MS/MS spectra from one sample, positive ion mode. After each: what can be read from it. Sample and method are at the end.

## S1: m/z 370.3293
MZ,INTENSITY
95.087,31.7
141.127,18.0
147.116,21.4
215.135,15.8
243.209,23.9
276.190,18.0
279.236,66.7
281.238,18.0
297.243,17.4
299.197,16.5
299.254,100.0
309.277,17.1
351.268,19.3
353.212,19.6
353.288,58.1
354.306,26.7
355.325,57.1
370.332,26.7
By mass alone: 95.087 C7H11+. tR 8.2 min.

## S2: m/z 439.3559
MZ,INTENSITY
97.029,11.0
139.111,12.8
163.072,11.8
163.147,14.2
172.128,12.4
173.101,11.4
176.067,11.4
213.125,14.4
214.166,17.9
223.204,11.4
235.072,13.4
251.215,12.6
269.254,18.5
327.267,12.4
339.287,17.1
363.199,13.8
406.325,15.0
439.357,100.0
Tentative composition C30H47O2+. This scan alone may not settle the call. tR 8.3 min.

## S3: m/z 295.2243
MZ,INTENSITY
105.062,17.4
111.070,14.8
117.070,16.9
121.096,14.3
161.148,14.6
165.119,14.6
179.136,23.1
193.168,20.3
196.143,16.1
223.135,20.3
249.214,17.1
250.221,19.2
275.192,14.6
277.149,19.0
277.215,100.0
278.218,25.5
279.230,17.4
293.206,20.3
Composition C18H31O3+; not identified further. This scan alone may not settle the call. Much of the strong signal is not assigned to this ion. tR 8.3 min.

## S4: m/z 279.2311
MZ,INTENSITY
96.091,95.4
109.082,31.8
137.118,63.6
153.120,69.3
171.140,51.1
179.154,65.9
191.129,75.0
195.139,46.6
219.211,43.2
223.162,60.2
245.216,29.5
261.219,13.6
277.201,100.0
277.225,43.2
Losses from the precursor: C2H4O2 to 219.211. By mass alone: 171.140 C10H19O2+. tR 8.3 min.

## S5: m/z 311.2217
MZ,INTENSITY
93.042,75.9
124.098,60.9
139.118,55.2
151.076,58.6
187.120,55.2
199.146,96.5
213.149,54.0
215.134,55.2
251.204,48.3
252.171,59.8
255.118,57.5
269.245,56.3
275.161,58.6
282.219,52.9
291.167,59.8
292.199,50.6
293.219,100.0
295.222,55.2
Losses from the precursor: C2H4O2 to 251.204. tR 8.3 min.

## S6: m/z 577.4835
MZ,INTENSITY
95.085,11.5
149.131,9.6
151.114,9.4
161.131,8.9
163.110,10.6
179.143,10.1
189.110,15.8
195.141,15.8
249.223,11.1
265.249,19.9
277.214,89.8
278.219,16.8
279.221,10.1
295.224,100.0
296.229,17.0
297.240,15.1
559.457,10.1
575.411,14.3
Composition C36H65O5+; not identified further. This scan alone may not settle the call. (p = 0.96). tR 8.4 min.
Peaks:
  297.240: C18H33O3+
  295.224: C18H31O3+
  277.214: C18H29O2+
  249.223: C17H29O+
  179.143: C12H19O+
  163.110: C11H15O+
  161.131: C12H17+
  149.131: C11H17+
  95.085: C7H11+

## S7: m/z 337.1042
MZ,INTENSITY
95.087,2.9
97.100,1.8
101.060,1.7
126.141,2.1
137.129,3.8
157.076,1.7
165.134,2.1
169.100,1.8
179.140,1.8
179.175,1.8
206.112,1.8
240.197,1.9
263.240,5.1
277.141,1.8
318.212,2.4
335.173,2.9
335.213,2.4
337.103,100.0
Tentative composition C18H18NaO5+. This ion alone may not settle the call. tR 8.4 min.

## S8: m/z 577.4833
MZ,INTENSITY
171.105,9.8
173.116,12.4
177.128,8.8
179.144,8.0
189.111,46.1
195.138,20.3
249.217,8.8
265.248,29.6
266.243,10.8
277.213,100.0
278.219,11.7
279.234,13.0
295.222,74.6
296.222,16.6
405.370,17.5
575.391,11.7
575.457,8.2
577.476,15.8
Tentative composition C36H65O5+. This scan alone may not settle the call. Much of the strong signal is not assigned to this ion. tR 8.4 min.

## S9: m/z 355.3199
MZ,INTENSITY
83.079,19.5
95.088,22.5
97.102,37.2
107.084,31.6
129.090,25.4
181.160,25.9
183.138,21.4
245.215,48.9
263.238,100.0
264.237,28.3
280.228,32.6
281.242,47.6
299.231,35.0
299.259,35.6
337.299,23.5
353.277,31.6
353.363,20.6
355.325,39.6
Losses from the precursor: C4H8 to 299.259. By mass alone: 97.102 C7H13+. tR 8.4 min.

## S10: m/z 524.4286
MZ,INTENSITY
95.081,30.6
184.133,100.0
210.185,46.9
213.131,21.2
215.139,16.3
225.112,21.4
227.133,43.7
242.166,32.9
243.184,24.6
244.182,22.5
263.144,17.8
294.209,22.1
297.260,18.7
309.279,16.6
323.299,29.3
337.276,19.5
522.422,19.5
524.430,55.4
Tentative composition C31H58NO5+. (p = 0.54). tR 8.4 min.
Peaks:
  524.430: C31H58NO5+ precursor
  337.276: C21H37O3+
  309.279: C20H37O2+
  294.209: C17H28NO3+
  225.112: C12H17O4+
  210.185: C13H24NO+
  184.133: C10H18NO2+

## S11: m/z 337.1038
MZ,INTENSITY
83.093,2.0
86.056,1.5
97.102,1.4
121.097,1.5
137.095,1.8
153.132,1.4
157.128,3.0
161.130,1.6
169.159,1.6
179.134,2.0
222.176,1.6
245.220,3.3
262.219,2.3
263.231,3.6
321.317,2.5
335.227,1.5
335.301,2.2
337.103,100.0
Tentative composition C18H18NaO5+. This ion alone may not settle the call. tR 8.5 min.

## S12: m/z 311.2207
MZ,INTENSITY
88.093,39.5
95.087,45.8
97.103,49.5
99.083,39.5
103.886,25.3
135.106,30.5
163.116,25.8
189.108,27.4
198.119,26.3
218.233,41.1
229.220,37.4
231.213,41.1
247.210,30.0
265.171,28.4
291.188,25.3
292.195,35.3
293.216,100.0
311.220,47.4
By mass alone: 95.087 C7H11+. tR 8.5 min.

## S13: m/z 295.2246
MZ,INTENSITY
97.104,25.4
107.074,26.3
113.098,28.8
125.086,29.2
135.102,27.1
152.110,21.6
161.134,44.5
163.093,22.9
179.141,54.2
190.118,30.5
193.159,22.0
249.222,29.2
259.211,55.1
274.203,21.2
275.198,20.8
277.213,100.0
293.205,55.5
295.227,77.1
Tentative composition C18H31O3+. This scan alone may not settle the call. Much of the strong signal is not assigned to this ion. tR 8.5 min.

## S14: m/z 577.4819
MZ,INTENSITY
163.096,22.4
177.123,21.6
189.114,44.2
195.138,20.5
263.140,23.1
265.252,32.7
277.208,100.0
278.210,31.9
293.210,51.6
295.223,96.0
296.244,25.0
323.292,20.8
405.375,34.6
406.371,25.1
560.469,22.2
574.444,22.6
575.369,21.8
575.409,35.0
Composition C36H65O5+; not identified further. This scan alone may not settle the call. Much of the strong signal is not assigned to this ion. tR 8.5 min.

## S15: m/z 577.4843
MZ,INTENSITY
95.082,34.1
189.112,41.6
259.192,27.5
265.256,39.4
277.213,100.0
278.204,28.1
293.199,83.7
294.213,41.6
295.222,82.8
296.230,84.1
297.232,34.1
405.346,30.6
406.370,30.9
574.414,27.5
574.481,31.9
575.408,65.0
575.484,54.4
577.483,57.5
Tentative composition C36H65O5+. This scan alone may not settle the call. Much of the strong signal is not assigned to this ion. tR 8.6 min.

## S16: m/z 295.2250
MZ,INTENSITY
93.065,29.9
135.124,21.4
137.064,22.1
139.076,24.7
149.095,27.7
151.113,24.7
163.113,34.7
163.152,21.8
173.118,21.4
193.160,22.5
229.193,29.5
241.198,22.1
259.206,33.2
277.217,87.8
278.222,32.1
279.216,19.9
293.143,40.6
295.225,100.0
Tentative composition C18H31O3+. tR 8.6 min.

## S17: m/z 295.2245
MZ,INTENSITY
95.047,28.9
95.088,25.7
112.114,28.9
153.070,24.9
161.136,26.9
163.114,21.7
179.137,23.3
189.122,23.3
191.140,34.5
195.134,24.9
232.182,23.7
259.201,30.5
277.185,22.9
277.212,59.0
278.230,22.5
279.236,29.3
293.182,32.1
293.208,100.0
Tentative composition C18H31O3+. This scan alone may not settle the call. Much of the strong signal is not assigned to this ion. tR 8.7 min.

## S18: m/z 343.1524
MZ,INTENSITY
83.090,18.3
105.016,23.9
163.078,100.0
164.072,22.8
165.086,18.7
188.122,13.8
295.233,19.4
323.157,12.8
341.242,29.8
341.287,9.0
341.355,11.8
Composition C20H23O5+; not identified further. This scan alone may not settle the call. Much of the strong signal is not assigned to this ion. tR 8.7 min.

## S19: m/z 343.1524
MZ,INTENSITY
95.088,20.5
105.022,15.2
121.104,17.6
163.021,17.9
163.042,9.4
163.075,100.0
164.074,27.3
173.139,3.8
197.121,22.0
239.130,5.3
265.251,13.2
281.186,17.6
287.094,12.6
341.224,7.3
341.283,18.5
[M+H]+ of C20H22O5; best candidate, uncertain: Di(propylene glycol) dibenzoate, CC(COCC(C)OC(=O)c1ccccc1)OC(=O)c1ccccc1. Much of the strong signal is not assigned to this ion. tR 8.7 min.

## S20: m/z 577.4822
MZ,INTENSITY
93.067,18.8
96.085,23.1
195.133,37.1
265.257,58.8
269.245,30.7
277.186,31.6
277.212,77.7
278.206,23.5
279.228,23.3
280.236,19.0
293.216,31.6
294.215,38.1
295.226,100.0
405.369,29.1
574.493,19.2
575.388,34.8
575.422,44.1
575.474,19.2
Tentative composition C36H65O5+. This scan alone may not settle the call. Much of the strong signal is not assigned to this ion. tR 8.7 min.

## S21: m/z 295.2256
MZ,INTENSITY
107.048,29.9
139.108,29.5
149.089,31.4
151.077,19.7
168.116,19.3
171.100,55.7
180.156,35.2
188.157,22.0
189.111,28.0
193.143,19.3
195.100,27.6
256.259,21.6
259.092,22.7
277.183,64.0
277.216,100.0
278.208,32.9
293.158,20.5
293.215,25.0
Tentative composition C18H31O3+. tR 8.8 min.

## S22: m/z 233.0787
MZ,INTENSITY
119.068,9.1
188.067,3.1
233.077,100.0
Tentative composition C11H14NaO4+. This scan alone may not settle the call. tR 8.8 min.

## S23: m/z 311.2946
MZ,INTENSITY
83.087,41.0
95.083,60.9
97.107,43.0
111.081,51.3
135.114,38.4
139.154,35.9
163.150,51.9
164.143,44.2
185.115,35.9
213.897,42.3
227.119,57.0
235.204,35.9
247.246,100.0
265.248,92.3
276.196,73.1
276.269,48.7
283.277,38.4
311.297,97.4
Tentative composition C20H39O2+. Much of the strong signal is not assigned to this ion. tR 8.8 min.

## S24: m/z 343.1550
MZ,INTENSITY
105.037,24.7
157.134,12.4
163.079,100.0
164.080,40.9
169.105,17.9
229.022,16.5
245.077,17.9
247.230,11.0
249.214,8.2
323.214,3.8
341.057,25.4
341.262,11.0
Tentative composition C20H23O5+. This scan alone may not settle the call. Much of the strong signal is not assigned to this ion. tR 8.8 min.

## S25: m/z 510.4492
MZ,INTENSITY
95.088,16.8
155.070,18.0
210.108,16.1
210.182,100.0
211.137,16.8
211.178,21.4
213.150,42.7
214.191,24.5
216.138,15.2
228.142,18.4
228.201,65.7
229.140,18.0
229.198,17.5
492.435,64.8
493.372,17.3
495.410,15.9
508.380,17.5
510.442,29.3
Tentative composition C31H60NO4+. This scan alone may not settle the call. Much of the strong signal is not assigned to this ion. tR 8.8 min.

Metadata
Sample origin: Homo sapiens
Acquired on: maXis
Preparation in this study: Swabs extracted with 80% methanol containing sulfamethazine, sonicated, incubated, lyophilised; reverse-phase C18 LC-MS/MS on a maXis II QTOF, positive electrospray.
Sample: material: skin swab; clinical group: deceased; extract: 80% methanol; method: reverse phase C18, positive ESI, maXis II; treatment: decomposition of donor body outdoors
Project: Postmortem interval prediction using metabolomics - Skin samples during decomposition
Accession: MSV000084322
